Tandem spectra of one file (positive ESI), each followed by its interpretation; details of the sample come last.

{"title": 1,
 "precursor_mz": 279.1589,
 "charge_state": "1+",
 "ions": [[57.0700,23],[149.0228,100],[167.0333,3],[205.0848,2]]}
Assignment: [M+H]+ of C16H22O4; a weak lead is Dibutyl phthalate, CCCCOC(=O)c1ccccc1C(=O)OCCCC or something close to it. Likely class: Benzene and substituted derivatives.
Assigned peaks: m/z 149.0228 C8H5O3+ (C8H18O lost) | m/z 57.0700 C4H9+
Possible structures for C16H22O4 [M+H]+ (probability): 55% Dibutyl phthalate, CCCCOC(=O)c1ccccc1C(=O)OCCCC | 11% Diisobutyl phthalate, CC(C)COC(=O)c1ccccc1C(=O)OCC(C)C | 34% not listed

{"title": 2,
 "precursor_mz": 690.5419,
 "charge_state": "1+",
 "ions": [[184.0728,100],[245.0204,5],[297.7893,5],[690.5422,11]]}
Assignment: Composition C38H77NO7P+; not identified further. Likely class: Glycerophospholipids.
Assigned peaks: m/z 690.5422 precursor | m/z 184.0728 C5H15NO4P+

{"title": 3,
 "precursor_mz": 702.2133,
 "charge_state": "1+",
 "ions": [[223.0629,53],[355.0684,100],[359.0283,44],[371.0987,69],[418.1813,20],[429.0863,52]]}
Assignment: Likely siloxane background ion.

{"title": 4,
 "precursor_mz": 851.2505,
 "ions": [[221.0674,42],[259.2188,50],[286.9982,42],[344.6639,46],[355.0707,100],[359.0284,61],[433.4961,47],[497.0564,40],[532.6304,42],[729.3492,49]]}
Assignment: Likely siloxane background ion. A better scan would help confirm this.

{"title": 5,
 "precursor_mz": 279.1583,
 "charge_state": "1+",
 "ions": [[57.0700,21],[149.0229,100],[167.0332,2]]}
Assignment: [M+H]+ of C16H22O4; a weak lead is Dibutyl phthalate, CCCCOC(=O)c1ccccc1C(=O)OCCCC or something close to it. Likely class: Benzene and substituted derivatives.
Assigned peaks: m/z 149.0229 C8H5O3+ (C8H18O lost) | m/z 57.0700 C4H9+
Possible structures for C16H22O4 [M+H]+ (probability): 55% Dibutyl phthalate, CCCCOC(=O)c1ccccc1C(=O)OCCCC | 11% Diisobutyl phthalate, CC(C)COC(=O)c1ccccc1C(=O)OCC(C)C | 34% not listed

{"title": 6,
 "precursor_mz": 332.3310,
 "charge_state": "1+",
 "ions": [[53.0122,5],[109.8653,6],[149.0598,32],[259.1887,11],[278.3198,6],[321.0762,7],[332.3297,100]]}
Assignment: Ion formula probably C23H42N+.

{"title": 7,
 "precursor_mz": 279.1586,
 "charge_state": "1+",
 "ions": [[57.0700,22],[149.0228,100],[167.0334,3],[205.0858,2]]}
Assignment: [M+H]+ of C16H22O4; a weak lead is Dibutyl phthalate, CCCCOC(=O)c1ccccc1C(=O)OCCCC or something close to it. Likely class: Benzene and substituted derivatives.
Assigned peaks: m/z 149.0228 C8H5O3+ (C8H18O lost) | m/z 57.0700 C4H9+
Possible structures for C16H22O4 [M+H]+ (probability): 55% Dibutyl phthalate, CCCCOC(=O)c1ccccc1C(=O)OCCCC | 11% Diisobutyl phthalate, CC(C)COC(=O)c1ccccc1C(=O)OCC(C)C | 34% not listed

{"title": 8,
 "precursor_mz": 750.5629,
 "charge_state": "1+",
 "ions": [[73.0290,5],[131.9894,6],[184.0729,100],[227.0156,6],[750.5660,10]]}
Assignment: Ion formula probably C40H81NO9P+.
Assigned peaks: m/z 750.5660 precursor | m/z 184.0729 C5H15NO4P+ | m/z 73.0290 C3H5O2+
Possible structures for C40H81NO9P [M]+ (probability): 24% CCCCCCCCCCCCCCCC(=O)OC(C(=O)CCCCCCCCCCCCCCC)C(COP(=O)(O)OCC[N+](C)(C)C)OO | 76% not listed

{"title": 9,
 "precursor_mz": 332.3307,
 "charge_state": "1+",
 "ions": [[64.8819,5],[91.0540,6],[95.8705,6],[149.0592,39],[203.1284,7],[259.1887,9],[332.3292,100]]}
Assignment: Ion formula probably C23H42N+.

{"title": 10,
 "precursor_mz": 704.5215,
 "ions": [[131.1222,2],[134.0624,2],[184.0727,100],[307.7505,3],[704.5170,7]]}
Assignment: Likely formula C38H74NO8P ([M+H]+, ion C38H75NO8P+).
Assigned peaks: m/z 704.5170 precursor | m/z 184.0727 C5H15NO4P+

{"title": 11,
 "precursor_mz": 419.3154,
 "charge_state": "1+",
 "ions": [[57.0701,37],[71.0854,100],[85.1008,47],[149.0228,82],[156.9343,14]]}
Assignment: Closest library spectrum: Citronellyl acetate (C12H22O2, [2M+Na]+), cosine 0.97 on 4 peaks; too weak to name it. Ranked ion formulas (unconfirmed): C26H43O4+ (90% of fragment height). If C26H43O4+: main product ions: 149.0228 C8H5O3+, 85.1008 C6H13+, 71.0854 C5H11+, 57.0701 C4H9+.

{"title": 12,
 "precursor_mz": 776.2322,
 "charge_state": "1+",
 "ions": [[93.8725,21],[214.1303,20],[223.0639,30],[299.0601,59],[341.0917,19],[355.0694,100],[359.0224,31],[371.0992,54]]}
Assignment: Likely siloxane background ion.

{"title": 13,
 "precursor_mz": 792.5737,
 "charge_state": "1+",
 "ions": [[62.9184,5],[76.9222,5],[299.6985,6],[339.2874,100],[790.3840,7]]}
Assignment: Likely formula C42H79O10P ([M+NH4]+, ion C42H83NO10P+). Likely class: Glycerophospholipids.
Assigned peaks: m/z 339.2874 C21H39O3+

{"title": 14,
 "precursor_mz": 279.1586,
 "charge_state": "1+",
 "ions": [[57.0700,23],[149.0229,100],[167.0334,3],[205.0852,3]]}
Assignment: [M+H]+ of C16H22O4; a weak lead is Dibutyl phthalate, CCCCOC(=O)c1ccccc1C(=O)OCCCC or something close to it. Likely class: Benzene and substituted derivatives.
Assigned peaks: m/z 149.0229 C8H5O3+ (C8H18O lost) | m/z 57.0700 C4H9+
Possible structures for C16H22O4 [M+H]+ (probability): 55% Dibutyl phthalate, CCCCOC(=O)c1ccccc1C(=O)OCCCC | 11% Diisobutyl phthalate, CC(C)COC(=O)c1ccccc1C(=O)OCC(C)C | 34% not listed

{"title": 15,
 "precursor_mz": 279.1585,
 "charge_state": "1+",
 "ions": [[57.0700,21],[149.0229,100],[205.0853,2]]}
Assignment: [M+H]+ of C16H22O4; a weak lead is Dibutyl phthalate, CCCCOC(=O)c1ccccc1C(=O)OCCCC or something close to it. Likely class: Benzene and substituted derivatives.
Assigned peaks: m/z 149.0229 C8H5O3+ (C8H18O lost) | m/z 57.0700 C4H9+
Possible structures for C16H22O4 [M+H]+ (probability): 55% Dibutyl phthalate, CCCCOC(=O)c1ccccc1C(=O)OCCCC | 11% Diisobutyl phthalate, CC(C)COC(=O)c1ccccc1C(=O)OCC(C)C | 34% not listed

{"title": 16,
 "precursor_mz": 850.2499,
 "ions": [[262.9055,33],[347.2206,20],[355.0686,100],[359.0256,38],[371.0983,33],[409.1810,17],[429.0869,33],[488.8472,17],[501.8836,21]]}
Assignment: Likely siloxane background ion. A better scan would help confirm this.

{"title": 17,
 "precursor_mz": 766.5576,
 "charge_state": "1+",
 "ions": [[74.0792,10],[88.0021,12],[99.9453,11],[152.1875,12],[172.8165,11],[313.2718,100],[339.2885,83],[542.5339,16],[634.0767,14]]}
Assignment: Likely formula C40H77O10P ([M+NH4]+, ion C40H81NO10P+). Likely class: Glycerophospholipids.
Assigned peaks: m/z 339.2885 C21H39O3+ | m/z 313.2718 C19H37O3+

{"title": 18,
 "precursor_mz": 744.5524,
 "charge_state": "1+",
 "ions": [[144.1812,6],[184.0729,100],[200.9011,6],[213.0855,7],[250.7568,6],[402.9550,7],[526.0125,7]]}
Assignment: Ion formula probably C41H79NO8P+. Likely class: Glycerophospholipids.
Assigned peaks: m/z 184.0729 C5H15NO4P+

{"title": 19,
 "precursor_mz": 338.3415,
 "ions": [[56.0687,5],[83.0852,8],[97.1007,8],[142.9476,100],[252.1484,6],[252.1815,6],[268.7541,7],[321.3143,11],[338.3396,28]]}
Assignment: Ion formula probably C22H44NO+. Much of the strong signal is not assigned to this ion.

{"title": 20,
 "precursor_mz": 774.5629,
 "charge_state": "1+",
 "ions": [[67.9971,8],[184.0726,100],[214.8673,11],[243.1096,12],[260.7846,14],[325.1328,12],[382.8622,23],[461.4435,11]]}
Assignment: Likely the lipid PC 34:2;O (C42H80NO9P, [M+H]+).
Assigned peaks: m/z 243.1096 C11H17NO5+• | m/z 184.0726 C5H15NO4P+

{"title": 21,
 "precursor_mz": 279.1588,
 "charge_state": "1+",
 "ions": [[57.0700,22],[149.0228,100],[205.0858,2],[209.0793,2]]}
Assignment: [M+H]+ of C16H22O4; a weak lead is Dibutyl phthalate, CCCCOC(=O)c1ccccc1C(=O)OCCCC or something close to it.
Assigned peaks: m/z 149.0228 C8H5O3+ (C8H18O lost) | m/z 57.0700 C4H9+
Possible structures for C16H22O4 [M+H]+ (probability): 55% Dibutyl phthalate, CCCCOC(=O)c1ccccc1C(=O)OCCCC | 11% Diisobutyl phthalate, CC(C)COC(=O)c1ccccc1C(=O)OCC(C)C | 34% not listed

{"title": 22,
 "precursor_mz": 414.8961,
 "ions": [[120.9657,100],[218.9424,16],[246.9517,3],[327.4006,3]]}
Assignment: Likely inorganic or metal-containing ion.

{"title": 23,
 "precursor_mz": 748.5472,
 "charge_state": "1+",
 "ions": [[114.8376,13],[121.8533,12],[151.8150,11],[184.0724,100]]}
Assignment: Likely formula C40H78NO9P ([M+H]+, ion C40H79NO9P+). Likely class: Glycerophospholipids.
Assigned peaks: m/z 184.0724 C5H15NO4P+

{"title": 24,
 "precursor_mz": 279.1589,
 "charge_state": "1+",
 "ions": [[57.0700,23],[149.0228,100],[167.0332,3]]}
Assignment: [M+H]+ of C16H22O4; a weak lead is Dibutyl phthalate, CCCCOC(=O)c1ccccc1C(=O)OCCCC or something close to it. Likely class: Benzene and substituted derivatives.
Assigned peaks: m/z 149.0228 C8H5O3+ (C8H18O lost) | m/z 57.0700 C4H9+
Possible structures for C16H22O4 [M+H]+ (probability): 55% Dibutyl phthalate, CCCCOC(=O)c1ccccc1C(=O)OCCCC | 11% Diisobutyl phthalate, CC(C)COC(=O)c1ccccc1C(=O)OCC(C)C | 34% not listed

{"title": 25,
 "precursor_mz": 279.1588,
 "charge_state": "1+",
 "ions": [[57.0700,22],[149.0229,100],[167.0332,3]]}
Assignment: [M+H]+ of C16H22O4; a weak lead is Dibutyl phthalate, CCCCOC(=O)c1ccccc1C(=O)OCCCC or something close to it. Likely class: Benzene and substituted derivatives.
Assigned peaks: m/z 149.0229 C8H5O3+ (C8H18O lost) | m/z 57.0700 C4H9+
Possible structures for C16H22O4 [M+H]+ (probability): 55% Dibutyl phthalate, CCCCOC(=O)c1ccccc1C(=O)OCCCC | 11% Diisobutyl phthalate, CC(C)COC(=O)c1ccccc1C(=O)OCC(C)C | 34% not listed

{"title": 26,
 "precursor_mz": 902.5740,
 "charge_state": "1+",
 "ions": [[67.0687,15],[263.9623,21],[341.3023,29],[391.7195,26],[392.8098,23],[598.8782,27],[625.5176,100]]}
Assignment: Ion formula probably C47H85NO13P+.
Assigned peaks: m/z 341.3023 C21H41O3+

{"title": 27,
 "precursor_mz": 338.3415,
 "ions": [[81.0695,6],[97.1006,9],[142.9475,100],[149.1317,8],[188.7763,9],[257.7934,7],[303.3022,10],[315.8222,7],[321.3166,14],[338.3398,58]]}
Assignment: Ion formula probably C22H44NO+. Much of the strong signal is not assigned to this ion.

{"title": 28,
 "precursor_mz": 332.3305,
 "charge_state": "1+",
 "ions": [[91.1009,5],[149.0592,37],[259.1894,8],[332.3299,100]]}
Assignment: Ion formula probably C23H42N+.

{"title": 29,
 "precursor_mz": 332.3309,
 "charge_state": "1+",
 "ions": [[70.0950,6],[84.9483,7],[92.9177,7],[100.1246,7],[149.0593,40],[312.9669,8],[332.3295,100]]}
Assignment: Ion formula probably C23H42N+.

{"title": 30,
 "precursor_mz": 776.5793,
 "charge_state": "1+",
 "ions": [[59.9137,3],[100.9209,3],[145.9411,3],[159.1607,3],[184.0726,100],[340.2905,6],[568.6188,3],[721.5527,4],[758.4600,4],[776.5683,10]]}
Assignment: Tentatively the lipid PC 34:1;O (C42H82NO9P, [M+H]+).
Assigned peaks: m/z 776.5683 precursor | m/z 184.0726 C5H15NO4P+

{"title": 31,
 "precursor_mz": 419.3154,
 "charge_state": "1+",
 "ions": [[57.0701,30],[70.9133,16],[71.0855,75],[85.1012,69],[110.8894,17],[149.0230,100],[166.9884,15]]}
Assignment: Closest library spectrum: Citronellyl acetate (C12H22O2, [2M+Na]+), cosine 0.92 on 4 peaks; too weak to name it. Ranked ion formulas (unconfirmed): C26H43O4+ (73% of fragment height). If right, neutral C26H42O4, [M+H]+. If C26H43O4+: assigned ions: 149.0230 C8H5O3+, 85.1012 C6H13+, 71.0855 C5H11+, 57.0701 C4H9+.

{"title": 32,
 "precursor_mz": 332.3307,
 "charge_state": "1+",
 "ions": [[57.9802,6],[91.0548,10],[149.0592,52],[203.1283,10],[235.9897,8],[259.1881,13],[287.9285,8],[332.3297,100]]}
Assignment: Ion formula probably C23H42N+.

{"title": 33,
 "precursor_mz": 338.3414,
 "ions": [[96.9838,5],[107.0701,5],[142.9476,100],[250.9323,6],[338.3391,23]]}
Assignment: Ion formula probably C22H44NO+. A better scan would help confirm this. Much of the strong signal is not assigned to this ion.

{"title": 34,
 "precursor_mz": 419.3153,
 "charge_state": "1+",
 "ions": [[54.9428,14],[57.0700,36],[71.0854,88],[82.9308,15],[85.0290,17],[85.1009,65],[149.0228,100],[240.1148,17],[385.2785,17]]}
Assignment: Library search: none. Ranked ion formulas (unconfirmed): C26H43O4+ (63% of fragment height). If right, neutral C26H42O4, [M+H]+. If C26H43O4+: fragments: 149.0228 C8H5O3+, 85.1009 C6H13+, 85.0290 C4H5O2+, 71.0854 C5H11+, 57.0700 C4H9+.

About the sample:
Species: Homo sapiens
Instrument: Thermo Q Exactive Orbitrap
Genotype: empty vector control
Strain: CWR22res
Material: prostate cancer cells
Extract: butanol-methanol 1:1
Run details: chromatography: Reversed phase; Acquity CSH C18 (100 x 2.1mm, 1.7um); condition: CWR22res_EV
Study: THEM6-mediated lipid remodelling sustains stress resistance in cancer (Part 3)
